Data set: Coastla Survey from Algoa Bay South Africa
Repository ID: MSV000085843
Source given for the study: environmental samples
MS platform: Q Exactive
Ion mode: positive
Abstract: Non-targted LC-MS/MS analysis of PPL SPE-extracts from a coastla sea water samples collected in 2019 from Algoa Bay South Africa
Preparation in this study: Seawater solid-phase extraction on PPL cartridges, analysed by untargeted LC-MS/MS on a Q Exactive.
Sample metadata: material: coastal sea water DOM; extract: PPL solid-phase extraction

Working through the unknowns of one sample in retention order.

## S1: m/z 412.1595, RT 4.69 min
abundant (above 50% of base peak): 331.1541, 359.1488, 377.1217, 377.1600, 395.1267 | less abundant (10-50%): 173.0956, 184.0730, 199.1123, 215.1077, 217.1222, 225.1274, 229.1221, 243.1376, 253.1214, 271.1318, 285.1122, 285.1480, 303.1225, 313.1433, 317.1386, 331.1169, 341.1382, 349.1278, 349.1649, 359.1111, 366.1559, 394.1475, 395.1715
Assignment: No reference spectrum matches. Formula: undetermined. Neutral losses: CH2O2 to 366.1559.

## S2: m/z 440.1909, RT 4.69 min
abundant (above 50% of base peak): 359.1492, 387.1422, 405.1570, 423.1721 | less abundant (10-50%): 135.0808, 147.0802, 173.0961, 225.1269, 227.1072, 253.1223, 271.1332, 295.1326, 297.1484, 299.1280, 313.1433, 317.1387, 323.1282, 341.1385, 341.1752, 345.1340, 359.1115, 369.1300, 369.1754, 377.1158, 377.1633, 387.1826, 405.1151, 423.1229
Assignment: Ion C21H30NO9+, likely [M+NH4]+ of C21H26O9; structure open. Confidence 0.92.
Annotated peaks: 147.0802 C10H11O+; 173.0961 C12H13O+; 225.1269 C16H17O+; 227.1072 C15H15O2+; 271.1332 C17H19O3+; 295.1326 C19H19O3+; 297.1484 C19H21O3+; 299.1280 C18H19O4+; 313.1433 C19H21O4+; 317.1387 C18H21O5+; 323.1282 C20H19O4+; 341.1385 C20H21O5+ (loss of CH9NO4); 345.1340 C19H21O6+ (loss of C2H9NO3); 359.1492 C20H23O6+ (loss of CH7NO3)

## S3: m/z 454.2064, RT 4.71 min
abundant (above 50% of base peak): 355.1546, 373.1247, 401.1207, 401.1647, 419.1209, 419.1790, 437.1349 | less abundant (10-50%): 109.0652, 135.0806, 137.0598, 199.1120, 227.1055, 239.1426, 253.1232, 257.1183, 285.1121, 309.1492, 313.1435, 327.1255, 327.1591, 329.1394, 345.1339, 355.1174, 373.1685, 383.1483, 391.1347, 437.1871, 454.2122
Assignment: Ion C22H32NO9+, likely [M+NH4]+ of C22H28O9; structure open. Confidence 0.95.
Annotated peaks: 109.0652 C7H9O+; 137.0598 C8H9O2+; 199.1120 C14H15O+; 239.1426 C17H19O+; 257.1183 C16H17O3+; 309.1492 C20H21O3+; 313.1435 C19H21O4+; 327.1591 C20H23O4+; 329.1394 C19H21O5+; 345.1339 C19H21O6+; 355.1174 C20H19O6+ (loss of C2H13NO3); 355.1546 C21H23O5+ (loss of CH9NO4); 383.1483 C22H23O6+ (loss of H9NO3); 454.2122 C22H32NO9+ precursor

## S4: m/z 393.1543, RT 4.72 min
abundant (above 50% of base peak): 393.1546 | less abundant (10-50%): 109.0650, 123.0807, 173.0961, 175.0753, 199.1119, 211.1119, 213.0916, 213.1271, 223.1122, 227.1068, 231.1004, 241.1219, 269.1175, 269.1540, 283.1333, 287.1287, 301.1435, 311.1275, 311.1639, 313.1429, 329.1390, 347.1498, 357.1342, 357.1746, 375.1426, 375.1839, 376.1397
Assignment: Ion C20H25O8+, likely [M+H]+ of C20H24O8; structure open. Confidence 0.89.
Annotated peaks: 109.0650 C7H9O+; 123.0807 C8H11O+; 173.0961 C12H13O+; 175.0753 C11H11O2+; 199.1119 C14H15O+; 211.1119 C15H15O+; 213.0916 C14H13O2+; 213.1271 C15H17O+; 223.1122 C16H15O+; 227.1068 C15H15O2+; 241.1219 C16H17O2+; 269.1175 C17H17O3+; 269.1540 C18H21O2+; 283.1333 C18H19O3+; 287.1287 C17H19O4+; 301.1435 C18H21O4+ (loss of C2H4O4); 311.1275 C19H19O4+ (loss of CH6O4); 329.1390 C19H21O5+ (loss of CH2O2 + H2O); 347.1498 C19H23O6+ (loss of CH2O2); 357.1342 C20H21O6+ (loss of 2 H2O); 393.1546 C20H25O8+ precursor

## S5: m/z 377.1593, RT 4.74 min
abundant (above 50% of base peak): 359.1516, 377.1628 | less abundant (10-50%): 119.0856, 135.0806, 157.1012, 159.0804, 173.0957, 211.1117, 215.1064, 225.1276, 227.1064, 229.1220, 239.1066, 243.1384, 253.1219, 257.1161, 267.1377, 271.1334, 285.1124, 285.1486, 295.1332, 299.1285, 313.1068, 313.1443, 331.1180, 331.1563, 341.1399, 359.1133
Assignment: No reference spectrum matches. Formula: undetermined. Neutral losses: 2 H2O to 341.1399, C2H6O to 331.1180, CH2O2 + H2O to 313.1443, C6H10O5 to 215.1064. By mass alone: 157.1012 C12H13+, 119.0856 C9H11+.

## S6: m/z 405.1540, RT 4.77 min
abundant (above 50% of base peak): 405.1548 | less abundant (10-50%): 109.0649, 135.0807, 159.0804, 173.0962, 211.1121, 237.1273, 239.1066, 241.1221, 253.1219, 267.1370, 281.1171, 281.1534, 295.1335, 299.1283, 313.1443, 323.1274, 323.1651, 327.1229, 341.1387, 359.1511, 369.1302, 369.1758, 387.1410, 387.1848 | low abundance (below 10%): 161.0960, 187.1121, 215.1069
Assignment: Composition C21H25O8+; not identified further. Confidence 0.97.
Annotated peaks: 109.0649 C7H9O+; 159.0804 C11H11O+; 161.0960 C11H13O+; 173.0962 C12H13O+; 187.1121 C13H15O+; 211.1121 C15H15O+; 215.1069 C14H15O2+; 237.1273 C17H17O+; 239.1066 C16H15O2+; 241.1221 C16H17O2+; 253.1219 C17H17O2+; 281.1171 C18H17O3+; 281.1534 C19H21O2+; 295.1335 C19H19O3+; 299.1283 C18H19O4+; 313.1443 C19H21O4+ (loss of C2H4O4); 323.1274 C20H19O4+ (loss of CH6O4); 327.1229 C19H19O5+ (loss of C2H6O3); 341.1387 C20H21O5+ (loss of CH2O2 + H2O); 405.1548 C21H25O8+ precursor

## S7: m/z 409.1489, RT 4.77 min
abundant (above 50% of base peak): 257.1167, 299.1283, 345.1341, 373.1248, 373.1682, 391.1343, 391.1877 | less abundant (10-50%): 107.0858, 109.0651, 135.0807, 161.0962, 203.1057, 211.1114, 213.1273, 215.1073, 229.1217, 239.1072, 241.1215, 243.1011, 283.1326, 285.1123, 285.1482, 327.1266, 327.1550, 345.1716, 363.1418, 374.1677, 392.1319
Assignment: Composition C20H25O9+; not identified further. Likely class: Prenol lipids. Confidence 0.97.
Annotated peaks: 107.0858 C8H11+; 109.0651 C7H9O+; 161.0962 C11H13O+; 211.1114 C15H15O+; 213.1273 C15H17O+; 215.1073 C14H15O2+; 239.1072 C16H15O2+; 243.1011 C15H15O3+; 257.1167 C16H17O3+; 283.1326 C18H19O3+; 285.1123 C17H17O4+; 285.1482 C18H21O3+; 299.1283 C18H19O4+; 345.1341 C19H21O6+ (loss of CH2O2 + H2O)

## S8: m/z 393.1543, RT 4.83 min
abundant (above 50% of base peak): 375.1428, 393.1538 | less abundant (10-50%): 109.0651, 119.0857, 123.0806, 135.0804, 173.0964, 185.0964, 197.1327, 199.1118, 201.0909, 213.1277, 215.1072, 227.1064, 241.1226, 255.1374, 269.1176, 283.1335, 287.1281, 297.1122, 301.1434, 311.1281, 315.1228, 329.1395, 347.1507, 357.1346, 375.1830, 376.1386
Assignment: Ion C20H25O8+, likely [M+H]+ of C20H24O8; structure open. Confidence 0.86.
Annotated peaks: 109.0651 C7H9O+; 119.0857 C9H11+; 123.0806 C8H11O+; 173.0964 C12H13O+; 185.0964 C13H13O+; 197.1327 C15H17+; 199.1118 C14H15O+; 201.0909 C13H13O2+; 213.1277 C15H17O+; 215.1072 C14H15O2+; 227.1064 C15H15O2+; 241.1226 C16H17O2+; 255.1374 C17H19O2+; 269.1176 C17H17O3+; 283.1335 C18H19O3+; 287.1281 C17H19O4+; 297.1122 C18H17O4+ (loss of C2H8O4); 301.1434 C18H21O4+ (loss of C2H4O4); 311.1281 C19H19O4+ (loss of CH6O4); 315.1228 C18H19O5+ (loss of C2H6O3); 329.1395 C19H21O5+ (loss of CH2O2 + H2O); 347.1507 C19H23O6+ (loss of CH2O2); 357.1346 C20H21O6+ (loss of 2 H2O); 393.1538 C20H25O8+ precursor

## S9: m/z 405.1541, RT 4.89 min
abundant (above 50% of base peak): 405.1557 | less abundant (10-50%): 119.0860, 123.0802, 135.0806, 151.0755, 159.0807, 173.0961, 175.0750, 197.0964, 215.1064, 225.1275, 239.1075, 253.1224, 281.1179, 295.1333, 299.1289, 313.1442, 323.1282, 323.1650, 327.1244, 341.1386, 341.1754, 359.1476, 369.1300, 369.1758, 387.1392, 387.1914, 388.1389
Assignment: Composition C21H25O8+; not identified further. Confidence 0.97.
Annotated peaks: 119.0860 C9H11+; 123.0802 C8H11O+; 151.0755 C9H11O2+; 159.0807 C11H11O+; 173.0961 C12H13O+; 175.0750 C11H11O2+; 197.0964 C14H13O+; 215.1064 C14H15O2+; 225.1275 C16H17O+; 239.1075 C16H15O2+; 253.1224 C17H17O2+; 281.1179 C18H17O3+; 295.1333 C19H19O3+; 299.1289 C18H19O4+; 313.1442 C19H21O4+ (loss of C2H4O4); 323.1282 C20H19O4+ (loss of CH6O4); 327.1244 C19H19O5+ (loss of C2H6O3); 341.1386 C20H21O5+ (loss of CH2O2 + H2O); 405.1557 C21H25O8+ precursor

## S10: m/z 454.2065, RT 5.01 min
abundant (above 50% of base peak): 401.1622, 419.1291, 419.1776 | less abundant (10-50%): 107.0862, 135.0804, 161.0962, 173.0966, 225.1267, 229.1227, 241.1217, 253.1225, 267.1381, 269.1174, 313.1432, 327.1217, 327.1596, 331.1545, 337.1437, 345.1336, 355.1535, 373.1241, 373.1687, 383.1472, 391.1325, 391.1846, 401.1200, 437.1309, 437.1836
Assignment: Composition C22H32NO9+; not identified further.

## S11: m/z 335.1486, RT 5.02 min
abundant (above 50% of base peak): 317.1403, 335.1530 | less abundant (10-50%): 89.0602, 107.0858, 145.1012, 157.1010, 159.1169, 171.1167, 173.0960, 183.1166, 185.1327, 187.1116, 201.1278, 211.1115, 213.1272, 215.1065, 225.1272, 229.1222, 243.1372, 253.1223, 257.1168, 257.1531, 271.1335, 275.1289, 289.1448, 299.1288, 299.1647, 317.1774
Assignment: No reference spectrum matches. Formula: undetermined. Neutral losses: 2 H2O to 299.1288, CH2O2 to 289.1448, CH2O2 + H2O to 271.1335, C6H10O5 to 173.0960. By mass alone: 171.1167 C13H15+, 159.1169 C12H15+, 157.1010 C12H13+, 145.1012 C11H13+, 107.0858 C8H11+, 89.0602 C4H9O2+. Commonly read as 89.0602 (polyethylene glycol unit), though other structures fit.

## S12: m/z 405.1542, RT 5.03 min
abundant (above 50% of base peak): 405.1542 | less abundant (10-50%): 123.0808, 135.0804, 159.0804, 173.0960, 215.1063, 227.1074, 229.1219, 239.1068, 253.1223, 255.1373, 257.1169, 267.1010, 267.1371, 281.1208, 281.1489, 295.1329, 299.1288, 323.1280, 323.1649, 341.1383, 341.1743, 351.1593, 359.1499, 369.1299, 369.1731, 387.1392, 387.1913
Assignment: Composition C21H25O8+; not identified further. A better scan would help confirm this. Confidence 0.92.
Annotated peaks: 123.0808 C8H11O+; 159.0804 C11H11O+; 173.0960 C12H13O+; 215.1063 C14H15O2+; 227.1074 C15H15O2+; 229.1219 C15H17O2+; 239.1068 C16H15O2+; 253.1223 C17H17O2+; 257.1169 C16H17O3+; 295.1329 C19H19O3+; 299.1288 C18H19O4+; 323.1280 C20H19O4+ (loss of CH6O4); 341.1383 C20H21O5+ (loss of CH2O2 + H2O); 359.1499 C20H23O6+ (loss of CH2O2); 405.1542 C21H25O8+ precursor

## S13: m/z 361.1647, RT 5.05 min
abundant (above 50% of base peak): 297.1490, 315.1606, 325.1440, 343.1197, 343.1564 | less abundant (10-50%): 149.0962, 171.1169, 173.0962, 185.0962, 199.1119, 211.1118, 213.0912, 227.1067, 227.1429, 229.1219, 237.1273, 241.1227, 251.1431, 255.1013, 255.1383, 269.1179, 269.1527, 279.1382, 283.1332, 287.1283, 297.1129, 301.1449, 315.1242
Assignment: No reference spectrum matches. Formula: undetermined. Neutral losses: 2 H2O to 325.1440, CH2O2 to 315.1606, C2H6O to 315.1242, CH2O2 + H2O to 297.1490. By mass alone: 171.1169 C13H15+, 149.0962 C10H13O+.

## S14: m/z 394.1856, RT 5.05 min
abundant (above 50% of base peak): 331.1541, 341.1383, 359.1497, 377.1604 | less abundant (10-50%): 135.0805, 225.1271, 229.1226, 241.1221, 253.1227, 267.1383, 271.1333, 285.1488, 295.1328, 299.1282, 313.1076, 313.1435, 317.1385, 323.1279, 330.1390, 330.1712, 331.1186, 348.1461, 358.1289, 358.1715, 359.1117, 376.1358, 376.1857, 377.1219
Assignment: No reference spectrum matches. Formula candidates: C20H28NO7+ 0.76. If right, neutral C20H24O7, [M+NH4]+. If C20H28NO7+: fragments: 377.1604 C20H25O7+, 359.1497 C20H23O6+, 341.1383 C20H21O5+, 331.1541 C19H23O5+, 331.1186 C18H19O6+, 330.1712 C19H24NO4+, 323.1279 C20H19O4+, 317.1385 C18H21O5+, 313.1435 C19H21O4+, 313.1076 C18H17O5+, 299.1282 C18H19O4+, 295.1328 C19H19O3+, 285.1488 C18H21O3+, 271.1333 C17H19O3+, 267.1383 C18H19O2+, 253.1227 C17H17O2+, 241.1221 C16H17O2+, 229.1226 C15H17O2+, 225.1271 C16H17O+. Neutral losses: NH3 to 377.1604, H2O + NH3 to 359.1497, C2H6O to 348.1461, CH2O2 + H2O to 330.1712.

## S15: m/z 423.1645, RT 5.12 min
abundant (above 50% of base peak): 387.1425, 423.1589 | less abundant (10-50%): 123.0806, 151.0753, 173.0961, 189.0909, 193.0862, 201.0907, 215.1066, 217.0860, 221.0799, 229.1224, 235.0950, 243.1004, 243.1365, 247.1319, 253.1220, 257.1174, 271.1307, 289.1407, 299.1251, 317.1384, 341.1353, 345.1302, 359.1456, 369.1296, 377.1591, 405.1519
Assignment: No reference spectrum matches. Formula: undetermined. Neutral losses: CH2O2 to 377.1591. By mass alone: 123.0806 C8H11O+.

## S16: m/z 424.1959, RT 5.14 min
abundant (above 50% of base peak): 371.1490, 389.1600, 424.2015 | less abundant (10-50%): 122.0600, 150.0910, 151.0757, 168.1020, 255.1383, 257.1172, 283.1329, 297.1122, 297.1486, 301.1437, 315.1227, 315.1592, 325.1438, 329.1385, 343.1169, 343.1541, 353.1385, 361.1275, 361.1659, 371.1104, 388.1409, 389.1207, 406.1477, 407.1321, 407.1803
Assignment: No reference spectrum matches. Formula candidates: C21H30NO8+ 0.22. Neutral losses: H2O + NH3 to 389.1600. By mass alone: 151.0757 C9H11O2+, 122.0600 C7H8NO+.

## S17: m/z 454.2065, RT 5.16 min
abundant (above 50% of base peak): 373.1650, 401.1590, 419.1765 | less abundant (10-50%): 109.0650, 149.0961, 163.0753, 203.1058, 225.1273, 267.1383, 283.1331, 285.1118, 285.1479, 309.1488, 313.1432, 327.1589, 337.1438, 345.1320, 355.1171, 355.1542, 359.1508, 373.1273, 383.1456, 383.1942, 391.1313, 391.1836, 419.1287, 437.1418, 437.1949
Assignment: Composition C22H32NO9+; not identified further. Likely class: Prenol lipids. Confidence 0.99.
Annotated peaks: 109.0650 C7H9O+; 149.0961 C10H13O+; 163.0753 C10H11O2+; 225.1273 C16H17O+; 309.1488 C20H21O3+; 313.1432 C19H21O4+; 327.1589 C20H23O4+; 337.1438 C21H21O4+; 355.1171 C20H19O6+ (loss of C2H13NO3); 355.1542 C21H23O5+ (loss of CH9NO4); 359.1508 C20H23O6+ (loss of C2H9NO3); 373.1650 C21H25O6+ (loss of CH7NO3); 383.1942 C19H29NO7+•; 391.1836 C17H29NO9+•; 401.1590 C22H25O7+ (loss of 2 H2O + NH3)

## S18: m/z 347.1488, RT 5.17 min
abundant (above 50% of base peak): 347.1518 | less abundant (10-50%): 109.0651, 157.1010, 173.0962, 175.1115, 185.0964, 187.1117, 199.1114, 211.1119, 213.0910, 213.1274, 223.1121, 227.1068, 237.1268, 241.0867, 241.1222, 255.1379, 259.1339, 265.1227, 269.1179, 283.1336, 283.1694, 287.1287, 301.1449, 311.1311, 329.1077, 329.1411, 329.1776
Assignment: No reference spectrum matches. Formula: undetermined. Neutral losses: CH2O2 to 301.1449, C2H4O2 to 287.1287, CH2O2 + H2O to 283.1336, C6H10O5 to 185.0964. By mass alone: 157.1010 C12H13+, 109.0651 C7H9O+.

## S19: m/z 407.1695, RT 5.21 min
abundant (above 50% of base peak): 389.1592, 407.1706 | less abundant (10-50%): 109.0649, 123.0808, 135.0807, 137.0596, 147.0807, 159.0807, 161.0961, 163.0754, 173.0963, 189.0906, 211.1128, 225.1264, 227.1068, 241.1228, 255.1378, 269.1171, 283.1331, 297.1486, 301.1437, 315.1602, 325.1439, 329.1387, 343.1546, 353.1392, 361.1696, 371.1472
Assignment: Ion C21H27O8+, likely [M+H]+ of C21H26O8; structure open. Confidence 0.84.
Annotated peaks: 109.0649 C7H9O+; 123.0808 C8H11O+; 137.0596 C8H9O2+; 147.0807 C10H11O+; 159.0807 C11H11O+; 161.0961 C11H13O+; 163.0754 C10H11O2+; 173.0963 C12H13O+; 189.0906 C12H13O2+; 211.1128 C15H15O+; 227.1068 C15H15O2+; 241.1228 C16H17O2+; 255.1378 C17H19O2+; 269.1171 C17H17O3+; 283.1331 C18H19O3+; 297.1486 C19H21O3+; 301.1437 C18H21O4+; 315.1602 C19H23O4+ (loss of C2H4O4); 325.1439 C20H21O4+ (loss of CH6O4); 329.1387 C19H21O5+ (loss of C2H6O3); 343.1546 C20H23O5+ (loss of CH2O2 + H2O); 353.1392 C21H21O5+ (loss of 3 H2O); 389.1592 C21H25O7+ (loss of H2O); 407.1706 C21H27O8+ precursor
